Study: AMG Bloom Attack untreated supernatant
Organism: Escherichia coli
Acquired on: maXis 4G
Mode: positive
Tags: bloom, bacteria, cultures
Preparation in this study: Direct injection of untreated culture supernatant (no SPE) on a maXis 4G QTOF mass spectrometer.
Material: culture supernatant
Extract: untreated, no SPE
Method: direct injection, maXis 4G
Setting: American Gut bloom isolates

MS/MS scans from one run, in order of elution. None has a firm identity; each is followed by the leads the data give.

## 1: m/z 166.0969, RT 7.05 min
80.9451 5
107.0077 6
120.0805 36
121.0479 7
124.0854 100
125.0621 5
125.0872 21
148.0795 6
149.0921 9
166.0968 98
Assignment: The ion is C8H12N3O+. A better scan would help confirm this.

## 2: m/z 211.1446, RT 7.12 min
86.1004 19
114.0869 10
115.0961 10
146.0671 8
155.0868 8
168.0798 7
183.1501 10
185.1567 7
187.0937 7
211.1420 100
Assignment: Mass differences fit CO to 183.1501. No formula scored well. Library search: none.

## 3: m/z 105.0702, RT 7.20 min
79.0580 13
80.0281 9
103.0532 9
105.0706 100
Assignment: The ion is C8H9+. A better scan would help confirm this.
